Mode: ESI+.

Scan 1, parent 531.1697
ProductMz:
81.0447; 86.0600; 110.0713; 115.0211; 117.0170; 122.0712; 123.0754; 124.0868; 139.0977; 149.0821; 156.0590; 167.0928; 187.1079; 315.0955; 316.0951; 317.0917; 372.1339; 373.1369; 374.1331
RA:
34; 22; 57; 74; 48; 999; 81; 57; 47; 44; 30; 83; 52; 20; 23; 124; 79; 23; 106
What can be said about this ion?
Formula candidates: C20H31N6O7S2+ (score 0.10, explains 100%). Fragments with one fitting formula: 167.0928 C7H11N4O+, 124.0868 C6H10N3+, 122.0712 C6H8N3+, 110.0713 C5H8N3+. RT 117 s.

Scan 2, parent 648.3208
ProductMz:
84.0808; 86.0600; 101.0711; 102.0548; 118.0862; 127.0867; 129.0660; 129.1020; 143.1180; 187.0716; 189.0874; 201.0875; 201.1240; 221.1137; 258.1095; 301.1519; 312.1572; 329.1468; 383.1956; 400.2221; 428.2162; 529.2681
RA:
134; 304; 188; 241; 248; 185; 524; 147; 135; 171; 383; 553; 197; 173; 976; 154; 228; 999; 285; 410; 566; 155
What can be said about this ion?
Fragments with one fitting formula: 143.1180 C7H15N2O+, 129.1020 C6H13N2O+, 129.0660 C5H9N2O2+, 127.0867 C6H11N2O+, 118.0862 C5H12NO2+, 102.0548 C4H8NO2+, 101.0711 C4H9N2O+, 86.0600 C4H8NO+, 84.0808 C5H10N+. RT 120 s.

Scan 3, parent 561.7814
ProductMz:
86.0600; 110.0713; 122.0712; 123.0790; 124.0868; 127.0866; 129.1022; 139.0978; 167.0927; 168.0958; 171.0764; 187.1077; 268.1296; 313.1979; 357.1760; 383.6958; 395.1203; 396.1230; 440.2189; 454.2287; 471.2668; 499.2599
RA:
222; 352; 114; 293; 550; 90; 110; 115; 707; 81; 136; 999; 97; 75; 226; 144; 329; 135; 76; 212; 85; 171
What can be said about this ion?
Fragments with one fitting formula: 171.0764 C7H11N2O3+, 167.0927 C7H11N4O+, 139.0978 C6H11N4+, 129.1022 C6H13N2O+, 127.0866 C6H11N2O+, 124.0868 C6H10N3+, 122.0712 C6H8N3+, 110.0713 C5H8N3+, 86.0600 C4H8NO+. RT 121 s.

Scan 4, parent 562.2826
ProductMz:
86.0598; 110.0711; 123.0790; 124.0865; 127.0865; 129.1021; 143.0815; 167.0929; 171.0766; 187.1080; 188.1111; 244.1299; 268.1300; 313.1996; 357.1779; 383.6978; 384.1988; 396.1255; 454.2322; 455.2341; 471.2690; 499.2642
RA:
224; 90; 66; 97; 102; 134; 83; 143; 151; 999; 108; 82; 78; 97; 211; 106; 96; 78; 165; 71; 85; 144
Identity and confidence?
Fragments with one fitting formula: 171.0766 C7H11N2O3+, 167.0929 C7H11N4O+, 143.0815 C6H11N2O2+, 129.1021 C6H13N2O+, 127.0865 C6H11N2O+, 124.0865 C6H10N3+, 110.0711 C5H8N3+, 86.0598 C4H8NO+. RT 121 s.

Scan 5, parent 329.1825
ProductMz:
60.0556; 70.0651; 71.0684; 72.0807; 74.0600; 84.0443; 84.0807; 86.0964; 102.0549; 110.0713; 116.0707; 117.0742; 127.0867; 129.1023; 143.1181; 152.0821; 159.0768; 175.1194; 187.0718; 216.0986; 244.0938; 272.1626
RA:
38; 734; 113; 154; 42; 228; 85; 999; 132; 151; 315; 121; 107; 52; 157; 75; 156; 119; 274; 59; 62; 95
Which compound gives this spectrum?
C14H25N4O5+; most likely C14H24N4O5 as [M+H]+. No structure assigned. Confidence 0.81. RT 122 s.
Assigned peaks: 244.0938: C9H14N3O5+ (loss of C5H11N); 216.0986: C8H14N3O4+; 187.0718: C7H11N2O4+; 175.1194: C6H15N4O2+; 159.0768: C6H11N2O3+; 152.0821: C7H10N3O+; 143.1181: C7H15N2O+; 129.1023: C6H13N2O+; 127.0867: C6H11N2O+; 116.0707: C5H10NO2+; 110.0713: C5H8N3+; 102.0549: C4H8NO2+; 86.0964: C5H12N+; 84.0807: C5H10N+; 84.0443: C4H6NO+; 74.0600: C3H8NO+; 72.0807: C4H10N+; 70.0651: C4H8N+
Possible structures for C14H24N4O5 [M+H]+ (probability): CC(C)CC(NC(=O)CNC(N)=O)C(=O)N1CCCC1C(=O)O (in silico), p=0.10; CC(C)CC(NC(N)=O)C(=O)N1CCCC1C(=O)NCC(=O)O (in silico), p=0.04; not listed, p=0.86

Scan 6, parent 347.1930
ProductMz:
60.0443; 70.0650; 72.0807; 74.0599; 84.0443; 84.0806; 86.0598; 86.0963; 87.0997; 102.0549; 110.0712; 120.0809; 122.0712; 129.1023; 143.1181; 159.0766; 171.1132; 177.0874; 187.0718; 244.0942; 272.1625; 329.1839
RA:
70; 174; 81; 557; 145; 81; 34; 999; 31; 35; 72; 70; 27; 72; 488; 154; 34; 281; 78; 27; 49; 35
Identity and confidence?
C14H27N4O6+; most likely C14H26N4O6 as [M+H]+. No structure assigned. Class: Polypeptides. Confidence 0.89. RT 122 s.
Assigned peaks: 187.0718: C7H11N2O4+; 177.0874: C6H13N2O4+; 159.0766: C6H11N2O3+; 143.1181: C7H15N2O+; 129.1023: C6H13N2O+; 120.0809: C8H10N+; 110.0712: C5H8N3+; 86.0963: C5H12N+; 84.0806: C5H10N+; 84.0443: C4H6NO+; 74.0599: C3H8NO+; 72.0807: C4H10N+; 70.0650: C4H8N+; 60.0443: C2H6NO+

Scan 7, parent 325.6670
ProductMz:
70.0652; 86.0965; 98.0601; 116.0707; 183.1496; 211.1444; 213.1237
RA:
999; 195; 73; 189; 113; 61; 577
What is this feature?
Fragments with one fitting formula: 116.0707 C5H10NO2+, 98.0601 C5H8NO+, 86.0965 C5H12N+, 70.0652 C4H8N+. RT 124 s.

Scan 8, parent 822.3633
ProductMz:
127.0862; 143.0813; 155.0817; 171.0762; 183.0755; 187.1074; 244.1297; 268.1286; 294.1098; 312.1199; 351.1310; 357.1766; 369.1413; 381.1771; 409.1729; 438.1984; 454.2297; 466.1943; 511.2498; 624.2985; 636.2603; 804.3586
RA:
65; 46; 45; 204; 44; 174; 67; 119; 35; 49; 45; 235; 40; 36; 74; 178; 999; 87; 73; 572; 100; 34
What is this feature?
Fragments with one fitting formula: 171.0762 C7H11N2O3+, 127.0862 C6H11N2O+. RT 126 s.

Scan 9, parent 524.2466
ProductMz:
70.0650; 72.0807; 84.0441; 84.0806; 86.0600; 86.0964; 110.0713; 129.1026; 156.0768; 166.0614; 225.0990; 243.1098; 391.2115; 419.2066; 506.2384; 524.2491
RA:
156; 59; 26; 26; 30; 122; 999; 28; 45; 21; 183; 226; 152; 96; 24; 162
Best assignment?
Fragments with one fitting formula: 110.0713 C5H8N3+, 86.0964 C5H12N+, 72.0807 C4H10N+, 70.0650 C4H8N+. RT 126 s.

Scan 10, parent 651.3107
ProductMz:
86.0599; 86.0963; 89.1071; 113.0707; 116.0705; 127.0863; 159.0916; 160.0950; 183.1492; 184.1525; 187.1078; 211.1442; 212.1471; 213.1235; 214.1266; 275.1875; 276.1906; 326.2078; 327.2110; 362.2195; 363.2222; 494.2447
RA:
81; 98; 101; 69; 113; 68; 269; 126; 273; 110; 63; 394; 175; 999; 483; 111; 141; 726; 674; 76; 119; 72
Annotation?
Fragments with one fitting formula: 159.0916 C10H11N2+, 127.0863 C6H11N2O+, 116.0705 C5H10NO2+, 113.0707 C5H9N2O+, 89.1071 C4H13N2+, 86.0963 C5H12N+, 86.0599 C4H8NO+. RT 127 s.

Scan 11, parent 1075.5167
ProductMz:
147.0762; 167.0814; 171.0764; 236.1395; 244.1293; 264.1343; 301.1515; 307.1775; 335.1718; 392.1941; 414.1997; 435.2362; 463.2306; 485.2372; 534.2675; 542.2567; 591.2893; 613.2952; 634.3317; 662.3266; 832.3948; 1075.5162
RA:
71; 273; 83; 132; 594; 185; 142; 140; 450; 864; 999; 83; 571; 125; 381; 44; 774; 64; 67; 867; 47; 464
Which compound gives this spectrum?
Fragments with one fitting formula: 171.0764 C7H11N2O3+, 167.0814 C8H11N2O2+, 147.0762 C5H11N2O3+. RT 129 s.

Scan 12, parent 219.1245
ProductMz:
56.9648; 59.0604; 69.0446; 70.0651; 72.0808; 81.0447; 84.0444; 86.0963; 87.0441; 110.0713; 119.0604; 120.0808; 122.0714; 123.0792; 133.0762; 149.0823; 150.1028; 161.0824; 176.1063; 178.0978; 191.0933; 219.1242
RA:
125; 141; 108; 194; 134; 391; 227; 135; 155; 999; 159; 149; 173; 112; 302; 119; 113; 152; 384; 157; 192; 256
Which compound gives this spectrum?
Best ion formula, uncertain: C11H15N4O+. Confidence 0.75. RT 129 s.
Assigned peaks: 219.1242: C11H15N4O+ precursor; 191.0933: C9H11N4O+ (loss of C2H4); 178.0978: C9H12N3O+ (loss of C2H3N); 161.0824: C8H9N4+ (loss of C3H6O); 150.1028: C8H12N3+ (loss of C3H3NO); 149.0823: C7H9N4+ (loss of C4H6O); 123.0792: C6H9N3+•; 122.0714: C6H8N3+ (loss of C5H7NO); 120.0808: C8H10N+ (loss of C3H5N3O); 119.0604: C7H7N2+; 110.0713: C5H8N3+; 86.0963: C5H12N+; 84.0444: C4H6NO+; 81.0447: C4H5N2+; 72.0808: C4H10N+; 70.0651: C4H8N+; 69.0446: C3H5N2+; 59.0604: C2H7N2+

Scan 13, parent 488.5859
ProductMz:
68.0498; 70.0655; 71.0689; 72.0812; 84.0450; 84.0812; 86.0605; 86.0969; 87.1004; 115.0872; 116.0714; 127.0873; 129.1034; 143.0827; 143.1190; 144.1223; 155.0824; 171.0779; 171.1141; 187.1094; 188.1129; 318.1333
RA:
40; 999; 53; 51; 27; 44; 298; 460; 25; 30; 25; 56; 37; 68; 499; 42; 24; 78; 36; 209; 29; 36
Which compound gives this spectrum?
Fragments with one fitting formula: 86.0969 C5H12N+, 86.0605 C4H8NO+, 72.0812 C4H10N+, 70.0655 C4H8N+. RT 130 s.

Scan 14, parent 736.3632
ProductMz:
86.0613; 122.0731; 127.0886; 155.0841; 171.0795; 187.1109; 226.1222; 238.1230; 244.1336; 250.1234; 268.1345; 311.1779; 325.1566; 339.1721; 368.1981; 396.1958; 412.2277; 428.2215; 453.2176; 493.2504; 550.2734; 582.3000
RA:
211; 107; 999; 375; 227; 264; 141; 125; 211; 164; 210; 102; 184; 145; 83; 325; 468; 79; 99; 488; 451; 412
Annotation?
C32H50N9O11+; most likely C32H49N9O11 as [M+H]+. No structure assigned. This scan alone may not settle the call. Confidence 0.74. RT 132 s.
Assigned peaks: 582.3000: C24H40N9O8+; 428.2215: C12H30N9O8+; 339.1721: C23H21N3+•; 325.1566: C22H19N3+•; 311.1779: C8H23N8O5+; 250.1234: C17H16NO+; 244.1336: C15H18NO2+; 238.1230: C16H16NO+; 226.1222: C15H16NO+; 187.1109: C13H15O+; 171.0795: C10H9N3+•; 122.0731: C8H10O+•
Possible structures for C32H49N9O11 [M+H]+ (probability): CC(NC(=O)C1CCCN1C(=O)CNC(=O)C(C)NC(=O)C1CCCN1C(=O)CNC(=O)C1CC(O)CN1C(=O)C1CCCN1C(=O)CN)C(=O)O (in silico), p=0.11; not listed, p=0.89

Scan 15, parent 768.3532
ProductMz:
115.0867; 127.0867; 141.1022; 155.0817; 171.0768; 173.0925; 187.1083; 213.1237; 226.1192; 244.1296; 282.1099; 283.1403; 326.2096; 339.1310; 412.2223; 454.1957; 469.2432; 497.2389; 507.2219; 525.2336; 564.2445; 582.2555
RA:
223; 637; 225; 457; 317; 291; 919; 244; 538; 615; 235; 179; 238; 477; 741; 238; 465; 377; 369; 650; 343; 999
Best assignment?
Fragments with one fitting formula: 173.0925 C7H13N2O3+, 171.0768 C7H11N2O3+, 155.0817 C7H11N2O2+, 141.1022 C7H13N2O+, 127.0867 C6H11N2O+, 115.0867 C5H11N2O+. RT 132 s.

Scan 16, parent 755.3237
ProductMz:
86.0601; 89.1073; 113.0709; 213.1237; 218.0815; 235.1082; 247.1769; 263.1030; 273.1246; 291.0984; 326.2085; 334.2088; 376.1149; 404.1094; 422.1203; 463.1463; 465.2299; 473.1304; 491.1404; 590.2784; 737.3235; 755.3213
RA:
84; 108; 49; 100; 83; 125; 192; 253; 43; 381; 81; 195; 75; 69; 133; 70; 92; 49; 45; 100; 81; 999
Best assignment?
Fragments with one fitting formula: 113.0709 C5H9N2O+, 89.1073 C4H13N2+, 86.0601 C4H8NO+. RT 135 s.

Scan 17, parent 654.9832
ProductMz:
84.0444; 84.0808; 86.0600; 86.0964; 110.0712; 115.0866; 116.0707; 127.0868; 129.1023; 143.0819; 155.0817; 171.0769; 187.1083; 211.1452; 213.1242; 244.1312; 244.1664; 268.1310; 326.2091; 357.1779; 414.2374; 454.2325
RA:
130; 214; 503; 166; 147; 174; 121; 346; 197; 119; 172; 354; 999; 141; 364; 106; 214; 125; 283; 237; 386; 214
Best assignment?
Fragments with one fitting formula: 171.0769 C7H11N2O3+, 155.0817 C7H11N2O2+, 143.0819 C6H11N2O2+, 129.1023 C6H13N2O+, 127.0868 C6H11N2O+, 116.0707 C5H10NO2+, 115.0866 C5H11N2O+, 110.0712 C5H8N3+, 86.0964 C5H12N+, 86.0600 C4H8NO+, 84.0808 C5H10N+, 84.0444 C4H6NO+. RT 135 s.

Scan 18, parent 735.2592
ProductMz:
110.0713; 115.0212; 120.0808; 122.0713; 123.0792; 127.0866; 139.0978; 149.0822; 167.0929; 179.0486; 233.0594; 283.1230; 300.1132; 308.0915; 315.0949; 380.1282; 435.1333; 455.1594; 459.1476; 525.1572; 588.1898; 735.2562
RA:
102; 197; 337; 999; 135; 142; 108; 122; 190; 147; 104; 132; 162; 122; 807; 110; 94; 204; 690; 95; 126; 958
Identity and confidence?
Fragments with one fitting formula: 167.0929 C7H11N4O+, 149.0822 C7H9N4+, 139.0978 C6H11N4+, 127.0866 C6H11N2O+, 122.0713 C6H8N3+, 120.0808 C8H10N+, 110.0713 C5H8N3+. RT 137 s.

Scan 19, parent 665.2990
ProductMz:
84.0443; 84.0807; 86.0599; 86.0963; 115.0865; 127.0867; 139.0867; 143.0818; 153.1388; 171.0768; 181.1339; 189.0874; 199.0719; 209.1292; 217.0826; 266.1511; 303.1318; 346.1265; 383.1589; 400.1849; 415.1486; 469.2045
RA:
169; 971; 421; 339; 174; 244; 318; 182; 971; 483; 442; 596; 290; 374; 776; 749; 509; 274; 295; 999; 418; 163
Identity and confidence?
C26H45N6O14+; most likely C26H44N6O14 as [M+H]+. No structure assigned. This scan alone may not settle the call. Confidence 0.88. RT 138 s.
Assigned peaks: 415.1486: C18H25NO10+•; 400.1849: C18H28N2O8+•; 266.1511: C15H22O4+•; 209.1292: C11H17N2O2+; 181.1339: C10H17N2O+; 171.0768: C7H11N2O3+; 153.1388: C9H17N2+; 143.0818: C6H11N2O2+; 139.0867: C7H11N2O+; 127.0867: C6H11N2O+; 115.0865: C5H11N2O+; 86.0963: C5H12N+; 86.0599: C4H8NO+; 84.0807: C5H10N+; 84.0443: C4H6NO+

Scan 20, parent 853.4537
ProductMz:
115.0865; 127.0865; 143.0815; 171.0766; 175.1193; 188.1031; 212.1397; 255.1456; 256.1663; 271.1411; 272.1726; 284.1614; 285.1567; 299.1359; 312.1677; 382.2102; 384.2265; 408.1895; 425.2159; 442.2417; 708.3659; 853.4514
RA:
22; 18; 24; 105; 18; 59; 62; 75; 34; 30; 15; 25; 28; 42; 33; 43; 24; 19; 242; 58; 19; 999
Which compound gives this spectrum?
Best ion formula, uncertain: C36H61N12O12+. Confidence 0.63. RT 138 s.
Assigned peaks: 853.4514: C36H61N12O12+ precursor; 442.2417: C18H32N7O6+; 408.1895: C19H22N9O2+; 384.2265: C18H26N9O+; 382.2102: C18H24N9O+; 272.1726: C11H22N5O3+; 256.1663: C12H22N3O3+; 255.1456: C11H19N4O3+; 212.1397: C10H18N3O2+; 188.1031: C7H14N3O3+; 175.1193: C6H15N4O2+; 171.0766: C7H11N2O3+; 143.0815: C6H11N2O2+; 127.0865: C6H11N2O+; 115.0865: C5H11N2O+

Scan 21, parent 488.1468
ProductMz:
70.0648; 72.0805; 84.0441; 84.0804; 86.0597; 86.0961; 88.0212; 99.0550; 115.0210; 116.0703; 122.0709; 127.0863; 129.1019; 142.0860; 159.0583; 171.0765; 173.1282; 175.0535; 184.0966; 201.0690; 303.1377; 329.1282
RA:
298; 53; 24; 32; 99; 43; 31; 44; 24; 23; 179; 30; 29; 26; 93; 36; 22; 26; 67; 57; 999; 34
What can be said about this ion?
Fragments with one fitting formula: 122.0709 C6H8N3+, 86.0597 C4H8NO+, 72.0805 C4H10N+, 70.0648 C4H8N+. RT 138 s.

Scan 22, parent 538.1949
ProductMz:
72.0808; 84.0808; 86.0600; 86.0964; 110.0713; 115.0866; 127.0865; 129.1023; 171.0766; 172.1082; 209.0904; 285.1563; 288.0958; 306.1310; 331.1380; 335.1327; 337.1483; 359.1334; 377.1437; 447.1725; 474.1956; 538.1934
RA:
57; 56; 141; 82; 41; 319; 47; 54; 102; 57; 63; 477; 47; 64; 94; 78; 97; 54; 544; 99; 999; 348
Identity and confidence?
Fragments with one fitting formula: 172.1082 C7H14N3O2+, 171.0766 C7H11N2O3+, 129.1023 C6H13N2O+, 115.0866 C5H11N2O+, 86.0964 C5H12N+, 86.0600 C4H8NO+, 84.0808 C5H10N+, 72.0808 C4H10N+. RT 141 s.

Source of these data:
Sample origin: Burkholderia
MS platform: Orbitrap ID-X
Extract: XAD resin
Medium: M9
Method: Orbitrap ID-X LC-MS/MS
Title: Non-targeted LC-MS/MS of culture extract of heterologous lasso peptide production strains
